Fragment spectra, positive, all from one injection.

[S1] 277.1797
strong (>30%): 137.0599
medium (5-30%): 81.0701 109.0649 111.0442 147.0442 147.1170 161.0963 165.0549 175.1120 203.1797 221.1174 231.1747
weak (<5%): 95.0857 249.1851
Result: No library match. Formula: undetermined. Low-mass fragments fit 147.1170 C11H15+, 137.0599 C8H9O2+, 111.0442 C6H7O2+, 109.0649 C7H9O+, 81.0701 C6H9+. Retention time: 10.0 min.

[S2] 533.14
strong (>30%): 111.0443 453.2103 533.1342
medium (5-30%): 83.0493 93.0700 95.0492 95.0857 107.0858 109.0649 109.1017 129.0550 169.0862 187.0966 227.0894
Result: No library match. Formula: undetermined. Low-mass fragments fit 169.0862 C9H13O3+, 129.0550 C6H9O3+, 111.0443 C6H7O2+, 109.1017 C8H13+, 109.0649 C7H9O+, 107.0858 C8H11+, 95.0857 C7H11+, 95.0492 C6H7O+, 93.0700 C7H9+, 83.0493 C5H7O+. Retention time: 9.7 min.

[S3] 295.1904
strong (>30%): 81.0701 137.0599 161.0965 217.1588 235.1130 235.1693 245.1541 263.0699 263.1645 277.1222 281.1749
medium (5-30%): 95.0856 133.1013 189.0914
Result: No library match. Formula: undetermined. Low-mass fragments fit 137.0599 C8H9O2+, 133.1013 C10H13+, 95.0856 C7H11+, 81.0701 C6H9+. Retention time: 9.7 min.

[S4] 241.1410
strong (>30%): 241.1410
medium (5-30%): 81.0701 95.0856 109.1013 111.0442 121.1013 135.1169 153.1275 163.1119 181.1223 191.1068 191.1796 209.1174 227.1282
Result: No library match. Formula: undetermined. Retention time: 9.1 min.

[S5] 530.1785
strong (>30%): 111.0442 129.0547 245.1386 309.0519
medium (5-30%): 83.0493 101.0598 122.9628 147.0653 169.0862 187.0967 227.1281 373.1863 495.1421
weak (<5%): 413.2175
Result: Ion formula probably C21H39BrNO9+. The selected precursor is its M+2 isotope peak. Retention time: 9.6 min.

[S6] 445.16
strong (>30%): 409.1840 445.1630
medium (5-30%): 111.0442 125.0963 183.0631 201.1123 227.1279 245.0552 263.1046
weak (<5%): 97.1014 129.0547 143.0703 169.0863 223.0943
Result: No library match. Formula: undetermined. Low-mass fragments fit 125.0963 C8H13O+, 111.0442 C6H7O2+. Retention time: 10.0 min.

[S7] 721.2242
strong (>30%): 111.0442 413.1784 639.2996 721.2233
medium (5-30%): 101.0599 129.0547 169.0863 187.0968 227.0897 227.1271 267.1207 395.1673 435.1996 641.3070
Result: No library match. Formula: undetermined. Low-mass fragments fit 169.0863 C9H13O3+, 129.0547 C6H9O3+, 111.0442 C6H7O2+, 101.0599 C5H9O2+. Retention time: 10.1 min.

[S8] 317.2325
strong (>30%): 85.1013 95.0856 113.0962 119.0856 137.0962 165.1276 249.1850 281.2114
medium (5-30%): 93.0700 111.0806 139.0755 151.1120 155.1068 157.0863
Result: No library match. Formula: undetermined. Low-mass fragments fit 157.0863 C8H13O3+, 155.1068 C9H15O2+, 113.0962 C7H13O+, 111.0806 C7H11O+, 95.0856 C7H11+, 93.0700 C7H9+, 85.1013 C6H13+. Retention time: 9.3 min.

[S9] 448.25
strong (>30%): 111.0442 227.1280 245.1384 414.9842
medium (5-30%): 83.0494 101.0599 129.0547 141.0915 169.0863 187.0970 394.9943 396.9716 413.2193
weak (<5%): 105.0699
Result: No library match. Formula: undetermined. Low-mass fragments fit 169.0863 C9H13O3+, 141.0915 C8H13O2+, 129.0547 C6H9O3+, 111.0442 C6H7O2+, 101.0599 C5H9O2+, 83.0494 C5H7O+. Retention time: 9.2 min.

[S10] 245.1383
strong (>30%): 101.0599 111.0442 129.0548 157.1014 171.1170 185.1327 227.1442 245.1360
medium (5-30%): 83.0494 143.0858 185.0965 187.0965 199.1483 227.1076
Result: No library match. Formula: undetermined. Low-mass fragments fit 129.0548 C6H9O3+, 111.0442 C6H7O2+, 101.0599 C5H9O2+, 83.0494 C5H7O+. Retention time: 9.6 min.

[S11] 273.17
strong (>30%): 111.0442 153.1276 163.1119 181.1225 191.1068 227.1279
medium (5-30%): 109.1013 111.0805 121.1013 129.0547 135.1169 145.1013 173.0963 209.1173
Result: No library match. Formula: undetermined. Low-mass fragments fit 153.1276 C10H17O+, 135.1169 C10H15+, 129.0547 C6H9O3+, 121.1013 C9H13+, 111.0805 C7H11O+, 111.0442 C6H7O2+, 109.1013 C8H13+. Retention time: 9.1 min.

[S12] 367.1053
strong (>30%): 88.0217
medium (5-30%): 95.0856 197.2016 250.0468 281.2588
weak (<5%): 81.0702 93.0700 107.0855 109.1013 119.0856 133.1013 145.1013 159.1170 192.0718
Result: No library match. Formula: undetermined. Low-mass fragments fit 95.0856 C7H11+. Retention time: 9.7 min.

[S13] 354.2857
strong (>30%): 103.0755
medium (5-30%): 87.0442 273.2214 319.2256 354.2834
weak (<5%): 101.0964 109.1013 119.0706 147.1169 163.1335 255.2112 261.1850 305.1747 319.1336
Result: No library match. Formula: undetermined. Low-mass fragments fit 103.0755 C5H11O2+, 87.0442 C4H7O2+. Retention time: 9.8 min.

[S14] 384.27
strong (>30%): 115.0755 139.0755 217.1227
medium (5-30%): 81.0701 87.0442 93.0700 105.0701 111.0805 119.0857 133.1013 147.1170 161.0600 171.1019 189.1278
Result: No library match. Formula: undetermined. Low-mass fragments fit 171.1019 C9H15O3+, 147.1170 C11H15+, 139.0755 C8H11O2+, 133.1013 C10H13+, 119.0857 C9H11+, 115.0755 C6H11O2+, 111.0805 C7H11O+, 105.0701 C8H9+, 93.0700 C7H9+, 87.0442 C4H7O2+, 81.0701 C6H9+. Retention time: 9.1 min.

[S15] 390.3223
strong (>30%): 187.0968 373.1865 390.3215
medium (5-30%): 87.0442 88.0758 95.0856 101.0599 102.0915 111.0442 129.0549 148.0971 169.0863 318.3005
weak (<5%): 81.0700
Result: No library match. Formula: undetermined. Low-mass fragments fit 169.0863 C9H13O3+, 148.0971 C6H14NO3+, 129.0549 C6H9O3+, 111.0442 C6H7O2+, 102.0915 C5H12NO+, 101.0599 C5H9O2+, 95.0856 C7H11+, 88.0758 C4H10NO+, 87.0442 C4H7O2+, 81.0700 C6H9+. Retention time: 9.7 min.

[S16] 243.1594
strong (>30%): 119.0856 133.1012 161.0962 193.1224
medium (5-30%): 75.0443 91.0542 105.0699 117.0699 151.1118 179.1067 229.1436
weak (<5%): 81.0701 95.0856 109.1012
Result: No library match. Formula: undetermined. Low-mass fragments fit 151.1118 C10H15O+, 75.0443 C3H7O2+. Retention time: 9.8 min.

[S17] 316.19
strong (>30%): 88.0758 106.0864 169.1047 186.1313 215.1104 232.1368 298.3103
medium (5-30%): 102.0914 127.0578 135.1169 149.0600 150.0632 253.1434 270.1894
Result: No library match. Formula: undetermined. Low-mass fragments fit 135.1169 C10H15+, 106.0864 C4H12NO2+, 102.0914 C5H12NO+, 88.0758 C4H10NO+. Retention time: 9.9 min.

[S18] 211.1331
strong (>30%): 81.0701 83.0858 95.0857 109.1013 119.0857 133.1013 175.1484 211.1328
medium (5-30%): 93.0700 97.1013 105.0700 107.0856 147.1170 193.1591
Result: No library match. Formula: undetermined. Low-mass fragments fit 147.1170 C11H15+, 133.1013 C10H13+, 119.0857 C9H11+, 109.1013 C8H13+, 107.0856 C8H11+, 105.0700 C8H9+, 97.1013 C7H13+, 95.0857 C7H11+, 93.0700 C7H9+, 83.0858 C6H11+, 81.0701 C6H9+. Retention time: 9.3 min.

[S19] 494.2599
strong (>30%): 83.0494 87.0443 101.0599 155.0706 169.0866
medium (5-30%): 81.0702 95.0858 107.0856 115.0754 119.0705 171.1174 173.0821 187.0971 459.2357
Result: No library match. Formula: undetermined. Low-mass fragments fit 173.0821 C9H9N4+, 171.1174 C13H15+, 169.0866 C9H13O3+, 155.0706 C8H11O3+, 119.0705 C5H11O3+, 115.0754 C6H11O2+, 107.0856 C8H11+, 101.0599 C5H9O2+, 95.0858 C7H11+, 87.0443 C4H7O2+, 83.0494 C5H7O+, 81.0702 C6H9+. Retention time: 9.2 min.

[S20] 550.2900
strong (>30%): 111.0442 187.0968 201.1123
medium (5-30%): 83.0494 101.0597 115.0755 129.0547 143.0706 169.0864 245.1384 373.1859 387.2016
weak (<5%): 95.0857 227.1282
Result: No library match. Formula: undetermined. Low-mass fragments fit 169.0864 C9H13O3+, 143.0706 C7H11O3+, 129.0547 C6H9O3+, 115.0755 C6H11O2+, 111.0442 C6H7O2+, 101.0597 C5H9O2+, 83.0494 C5H7O+. Retention time: 9.4 min.

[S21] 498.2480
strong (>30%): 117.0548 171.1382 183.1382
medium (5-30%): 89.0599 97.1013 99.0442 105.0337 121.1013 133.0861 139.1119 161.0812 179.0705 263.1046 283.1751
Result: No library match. Formula: undetermined. Low-mass fragments fit 171.1382 C10H19O2+, 161.0812 C7H13O4+, 139.1119 C9H15O+, 133.0861 C6H13O3+, 121.1013 C9H13+, 117.0548 C5H9O3+, 99.0442 C5H7O2+, 97.1013 C7H13+, 89.0599 C4H9O2+. Retention time: 9.5 min.

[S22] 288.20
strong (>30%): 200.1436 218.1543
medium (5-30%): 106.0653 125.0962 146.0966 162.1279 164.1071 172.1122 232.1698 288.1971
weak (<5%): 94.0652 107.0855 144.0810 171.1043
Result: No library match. Formula: undetermined. Low-mass fragments fit 125.0962 C8H13O+. Retention time: 9.8 min.

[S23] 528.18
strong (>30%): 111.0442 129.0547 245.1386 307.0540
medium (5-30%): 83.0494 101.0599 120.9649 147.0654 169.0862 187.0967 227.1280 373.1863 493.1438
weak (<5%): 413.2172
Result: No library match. Formula: undetermined. Low-mass fragments fit 169.0862 C9H13O3+, 147.0654 C6H11O4+, 129.0547 C6H9O3+, 111.0442 C6H7O2+, 101.0599 C5H9O2+, 83.0494 C5H7O+. Retention time: 9.6 min.

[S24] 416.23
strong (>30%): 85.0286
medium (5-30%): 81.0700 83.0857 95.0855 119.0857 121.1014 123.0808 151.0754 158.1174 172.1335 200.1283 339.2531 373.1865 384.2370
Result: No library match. Formula: undetermined. Low-mass fragments fit 172.1335 C9H18NO2+, 158.1174 C8H16NO2+, 123.0808 C8H11O+, 121.1014 C9H13+, 119.0857 C9H11+, 95.0855 C7H11+, 85.0286 C4H5O2+, 83.0857 C6H11+, 81.0700 C6H9+. Retention time: 9.1 min.

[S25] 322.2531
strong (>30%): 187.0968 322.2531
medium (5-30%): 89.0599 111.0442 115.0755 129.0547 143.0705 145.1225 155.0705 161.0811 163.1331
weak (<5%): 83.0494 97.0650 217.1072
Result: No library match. Formula: undetermined. Low-mass fragments fit 145.1225 C8H17O2+, 115.0755 C6H11O2+, 111.0442 C6H7O2+, 89.0599 C4H9O2+, 83.0494 C5H7O+. Retention time: 9.3 min.

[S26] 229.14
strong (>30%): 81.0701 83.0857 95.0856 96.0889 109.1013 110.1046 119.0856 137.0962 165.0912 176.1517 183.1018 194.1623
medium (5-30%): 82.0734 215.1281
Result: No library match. Formula: undetermined. Retention time: 9.3 min.

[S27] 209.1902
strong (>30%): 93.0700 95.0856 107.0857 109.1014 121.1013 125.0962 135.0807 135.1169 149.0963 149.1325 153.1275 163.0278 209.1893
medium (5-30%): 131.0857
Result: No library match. Formula: undetermined. Low-mass fragments fit 153.1275 C10H17O+, 149.1325 C11H17+, 135.1169 C10H15+, 125.0962 C8H13O+, 121.1013 C9H13+, 109.1014 C8H13+, 107.0857 C8H11+, 95.0856 C7H11+, 93.0700 C7H9+. Retention time: 9.5 min.

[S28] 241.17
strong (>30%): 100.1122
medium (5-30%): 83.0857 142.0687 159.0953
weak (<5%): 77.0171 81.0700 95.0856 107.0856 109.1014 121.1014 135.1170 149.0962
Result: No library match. Formula: undetermined. Low-mass fragments fit 83.0857 C6H11+. Retention time: 9.7 min.

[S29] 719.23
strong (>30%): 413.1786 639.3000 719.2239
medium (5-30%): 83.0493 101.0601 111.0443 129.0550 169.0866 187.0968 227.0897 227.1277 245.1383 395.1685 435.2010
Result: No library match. Formula: undetermined. Low-mass fragments fit 169.0866 C9H13O3+, 129.0550 C6H9O3+, 111.0443 C6H7O2+, 101.0601 C5H9O2+, 83.0493 C5H7O+. Retention time: 10.1 min.

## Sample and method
Source given for the study: environmental samples
Instrument: Q Exactive
Extract: solid-phase extraction (PPL)
Material: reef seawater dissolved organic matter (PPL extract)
Setting: coral reef, Moorea
Study: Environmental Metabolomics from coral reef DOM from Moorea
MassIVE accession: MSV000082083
